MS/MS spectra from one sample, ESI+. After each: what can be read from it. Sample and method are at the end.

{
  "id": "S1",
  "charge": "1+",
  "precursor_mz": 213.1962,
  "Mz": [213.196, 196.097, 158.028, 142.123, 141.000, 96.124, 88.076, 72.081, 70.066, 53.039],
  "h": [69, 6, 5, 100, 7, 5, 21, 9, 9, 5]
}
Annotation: Likely formula C12H24N2O ([M+H]+, ion C12H25N2O+). It comes off at 1.0 min.

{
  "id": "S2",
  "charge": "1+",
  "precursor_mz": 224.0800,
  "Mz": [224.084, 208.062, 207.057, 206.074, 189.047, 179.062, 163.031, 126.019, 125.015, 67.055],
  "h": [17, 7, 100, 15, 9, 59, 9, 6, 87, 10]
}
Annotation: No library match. Formula: undetermined. By mass alone: 67.055 C5H7+. It comes off at 2.4 min.

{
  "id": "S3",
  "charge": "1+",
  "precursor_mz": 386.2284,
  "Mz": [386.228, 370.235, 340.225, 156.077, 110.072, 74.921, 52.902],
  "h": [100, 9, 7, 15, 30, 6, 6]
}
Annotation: Fragment formulas: 340.225 C17H30N3O4+, 156.077 C6H10N3O2+, 110.072 C5H8N3+. Ion formula probably C18H32N3O6+. Likely class: Carboxylic acids and derivatives. It comes off at 1.6 min.

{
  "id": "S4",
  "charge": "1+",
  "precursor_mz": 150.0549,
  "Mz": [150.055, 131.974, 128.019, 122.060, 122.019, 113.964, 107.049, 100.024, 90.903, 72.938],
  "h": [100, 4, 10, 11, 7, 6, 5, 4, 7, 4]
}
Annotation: Ion formula probably C8H8NO2+. It comes off at 0.6 min.

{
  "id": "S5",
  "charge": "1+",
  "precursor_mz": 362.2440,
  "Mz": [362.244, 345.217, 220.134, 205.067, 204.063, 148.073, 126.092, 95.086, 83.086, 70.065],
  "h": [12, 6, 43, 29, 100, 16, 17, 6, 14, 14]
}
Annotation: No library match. Formula: undetermined. By mass alone: 126.092 C7H12NO+, 83.086 C6H11+, 70.065 C4H8N+. It comes off at 3.4 min.

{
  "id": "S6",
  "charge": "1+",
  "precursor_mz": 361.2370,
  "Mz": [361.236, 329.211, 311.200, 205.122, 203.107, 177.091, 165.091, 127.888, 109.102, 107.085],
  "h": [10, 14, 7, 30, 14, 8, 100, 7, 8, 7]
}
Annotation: Fragments: 205.122 C13H17O2+, 165.091 C10H13O2+. Likely formula C22H32O4 ([M+H]+, ion C22H33O4+). It comes off at 6.4 min.
Chance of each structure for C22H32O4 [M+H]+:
- COC(=O)CCC(C)=CCCC1(C)CCc2c(C)c(O)c(C)c(C)c2O1 (in silico) (0.19)
- not listed (0.81)

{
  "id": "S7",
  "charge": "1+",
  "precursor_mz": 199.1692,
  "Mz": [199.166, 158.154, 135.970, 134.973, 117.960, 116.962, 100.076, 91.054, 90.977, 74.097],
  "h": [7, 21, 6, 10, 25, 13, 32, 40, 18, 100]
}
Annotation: Likely formula C12H22O2 ([M+H]+, ion C12H23O2+). Much of the strong signal is not assigned to this ion. It comes off at 6.0 min.

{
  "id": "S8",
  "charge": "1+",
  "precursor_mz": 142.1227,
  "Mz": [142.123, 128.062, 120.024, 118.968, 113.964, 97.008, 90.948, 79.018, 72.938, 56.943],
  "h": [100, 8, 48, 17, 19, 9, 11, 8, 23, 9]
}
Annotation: Ion formula probably C8H16NO+. This ion alone may not settle the call. Much of the strong signal is not assigned to this ion. It comes off at 3.3 min.

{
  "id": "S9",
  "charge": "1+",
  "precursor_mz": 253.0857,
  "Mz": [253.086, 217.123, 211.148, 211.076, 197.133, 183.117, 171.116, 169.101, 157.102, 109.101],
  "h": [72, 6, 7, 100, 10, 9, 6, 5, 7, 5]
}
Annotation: Ion formula probably C16H13O3+. This scan alone may not settle the call. It comes off at 3.9 min.
Chance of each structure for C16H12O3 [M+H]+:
- 1-(6-acetyldibenzofuran-3-yl)ethanone, CC(=O)c1ccc2c(c1)oc1c(C(C)=O)cccc12 (0.10)
- not listed (0.90)

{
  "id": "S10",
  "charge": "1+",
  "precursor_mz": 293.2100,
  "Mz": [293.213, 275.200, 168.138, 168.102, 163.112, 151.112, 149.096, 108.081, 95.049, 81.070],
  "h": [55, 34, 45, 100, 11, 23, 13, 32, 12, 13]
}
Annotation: Peaks explained: 275.200 C18H27O2+, 151.112 C10H15O+. The ion is C18H29O3+. It comes off at 4.1 min.

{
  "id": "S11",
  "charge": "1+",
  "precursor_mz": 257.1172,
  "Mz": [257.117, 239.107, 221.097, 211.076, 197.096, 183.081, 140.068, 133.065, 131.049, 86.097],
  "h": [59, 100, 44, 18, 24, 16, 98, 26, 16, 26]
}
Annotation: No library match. Formula: undetermined. Neutral losses: H2O to 239.107, 2 H2O to 221.097, C2H6O to 211.076, C2H4O2 to 197.096. By mass alone: 86.097 C5H12N+. It comes off at 2.8 min.

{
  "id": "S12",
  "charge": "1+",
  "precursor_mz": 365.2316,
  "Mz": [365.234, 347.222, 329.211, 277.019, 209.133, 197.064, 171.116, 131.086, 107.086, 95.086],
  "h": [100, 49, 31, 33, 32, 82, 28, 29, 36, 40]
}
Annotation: The ion is C21H33O5+. It comes off at 3.4 min.

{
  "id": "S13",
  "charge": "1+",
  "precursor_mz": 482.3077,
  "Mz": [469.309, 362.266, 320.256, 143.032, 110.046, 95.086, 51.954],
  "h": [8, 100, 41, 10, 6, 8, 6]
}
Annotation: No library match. Formula candidates: C24H45NNaO7+, score 0.10. Neutral losses: C6H10O5 to 320.256. By mass alone: 95.086 C7H11+. It comes off at 5.3 min.

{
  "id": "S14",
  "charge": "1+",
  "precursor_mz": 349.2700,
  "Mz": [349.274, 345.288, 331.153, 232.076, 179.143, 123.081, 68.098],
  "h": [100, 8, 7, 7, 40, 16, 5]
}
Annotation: Ion formula probably C20H38NaO3+. This ion alone may not settle the call. It comes off at 7.0 min.

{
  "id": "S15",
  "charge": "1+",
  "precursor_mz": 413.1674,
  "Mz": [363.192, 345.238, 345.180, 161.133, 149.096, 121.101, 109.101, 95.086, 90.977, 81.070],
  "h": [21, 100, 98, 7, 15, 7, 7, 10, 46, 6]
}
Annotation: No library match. Formula: undetermined. By mass alone: 161.133 C12H17+, 149.096 C10H13O+, 95.086 C7H11+. It comes off at 7.0 min.

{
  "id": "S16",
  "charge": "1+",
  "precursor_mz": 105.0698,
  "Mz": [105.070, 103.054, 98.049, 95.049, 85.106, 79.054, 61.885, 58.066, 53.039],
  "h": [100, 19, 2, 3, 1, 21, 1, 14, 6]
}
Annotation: Fragments: 79.054 C6H7+, 53.039 C4H5+. The ion is C8H9+. It comes off at 3.6 min.

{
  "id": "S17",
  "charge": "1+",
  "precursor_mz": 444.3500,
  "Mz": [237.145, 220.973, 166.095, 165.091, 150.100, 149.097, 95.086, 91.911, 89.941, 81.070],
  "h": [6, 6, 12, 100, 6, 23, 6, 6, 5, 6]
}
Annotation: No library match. Formula candidates: C25H50NO3S+, score 0.23. By mass alone: 95.086 C7H11+, 81.070 C6H9+. It comes off at 6.6 min.

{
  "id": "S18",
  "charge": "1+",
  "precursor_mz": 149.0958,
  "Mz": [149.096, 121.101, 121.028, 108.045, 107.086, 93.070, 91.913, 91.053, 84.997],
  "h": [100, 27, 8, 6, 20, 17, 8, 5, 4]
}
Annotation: The ion is C10H13O+. This scan alone may not settle the call. It comes off at 7.2 min.

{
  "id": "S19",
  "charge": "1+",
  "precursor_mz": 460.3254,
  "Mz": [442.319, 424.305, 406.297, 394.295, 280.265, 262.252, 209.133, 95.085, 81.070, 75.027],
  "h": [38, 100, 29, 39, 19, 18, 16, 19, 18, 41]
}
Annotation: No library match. Formula: undetermined. Neutral losses: 2 H2O to 424.305. By mass alone: 95.085 C7H11+, 81.070 C6H9+. It comes off at 5.3 min.

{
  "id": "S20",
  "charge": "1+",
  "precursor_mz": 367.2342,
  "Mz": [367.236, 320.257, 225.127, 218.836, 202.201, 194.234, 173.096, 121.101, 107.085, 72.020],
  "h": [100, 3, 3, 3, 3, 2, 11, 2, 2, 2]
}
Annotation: Likely formula C21H32N2O2 ([M+Na]+, ion C21H32N2NaO2+). This ion alone may not settle the call. It comes off at 5.9 min.

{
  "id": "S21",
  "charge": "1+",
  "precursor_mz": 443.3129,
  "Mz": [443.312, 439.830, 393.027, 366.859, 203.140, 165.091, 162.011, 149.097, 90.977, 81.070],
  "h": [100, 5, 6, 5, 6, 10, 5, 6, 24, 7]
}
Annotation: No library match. Formula: undetermined. By mass alone: 149.097 C10H13O+, 81.070 C6H9+. It comes off at 7.3 min.

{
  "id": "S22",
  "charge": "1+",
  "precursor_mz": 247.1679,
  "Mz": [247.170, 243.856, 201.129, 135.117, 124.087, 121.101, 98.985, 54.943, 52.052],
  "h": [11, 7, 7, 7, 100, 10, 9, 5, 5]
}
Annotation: Ion formula probably C16H23O2+. Possibly formed in the source. It comes off at 6.5 min.

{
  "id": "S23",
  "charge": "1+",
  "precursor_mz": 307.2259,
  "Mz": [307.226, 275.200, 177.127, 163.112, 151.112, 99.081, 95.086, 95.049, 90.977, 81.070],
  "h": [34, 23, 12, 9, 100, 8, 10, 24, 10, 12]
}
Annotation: Ion formula probably C19H31O3+. It comes off at 7.0 min.

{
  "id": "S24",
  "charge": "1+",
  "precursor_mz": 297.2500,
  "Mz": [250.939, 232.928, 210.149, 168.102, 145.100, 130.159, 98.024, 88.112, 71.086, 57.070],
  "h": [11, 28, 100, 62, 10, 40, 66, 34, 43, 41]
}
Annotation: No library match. Formula: undetermined. By mass alone: 130.159 C8H20N+, 71.086 C5H11+, 57.070 C4H9+. It comes off at 6.5 min.

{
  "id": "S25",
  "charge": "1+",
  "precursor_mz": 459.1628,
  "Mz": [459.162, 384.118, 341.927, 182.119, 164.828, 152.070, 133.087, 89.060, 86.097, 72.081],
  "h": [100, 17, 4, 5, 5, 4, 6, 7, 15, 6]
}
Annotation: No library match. Formula: undetermined. By mass alone: 89.060 C4H9O2+, 86.097 C5H12N+, 72.081 C4H10N+. It comes off at 3.0 min.

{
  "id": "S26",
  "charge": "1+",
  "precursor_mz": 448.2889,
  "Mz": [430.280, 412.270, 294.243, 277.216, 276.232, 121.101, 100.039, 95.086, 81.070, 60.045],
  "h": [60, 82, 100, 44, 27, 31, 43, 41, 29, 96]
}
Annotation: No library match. Formula candidates: C22H42NO8+, score 0.81. If right, neutral C22H41NO8, [M+H]+. Assuming C22H42NO8+: main product ions: 294.243 C18H32NO2+, 60.045 C2H6NO+. It comes off at 4.5 min.

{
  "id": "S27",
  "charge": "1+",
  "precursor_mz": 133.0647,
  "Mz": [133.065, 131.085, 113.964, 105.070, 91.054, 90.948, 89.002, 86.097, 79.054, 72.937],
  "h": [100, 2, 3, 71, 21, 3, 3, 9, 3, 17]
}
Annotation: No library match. Formula: undetermined. Neutral losses: CO to 105.070, C2H2O to 91.054. By mass alone: 105.070 C8H9+, 91.054 C7H7+, 86.097 C5H12N+. It comes off at 2.8 min.

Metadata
Organism or sample type: Rattus norvegicus
Mass spectrometer: Q Exactive
Preparation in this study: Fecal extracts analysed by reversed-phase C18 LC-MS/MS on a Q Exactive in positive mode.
Sample metadata: setting: chronic disruption of rhythms; treatment: prebiotic diet; material: feces
Title: ONR Primary - Rat - fecal
Repository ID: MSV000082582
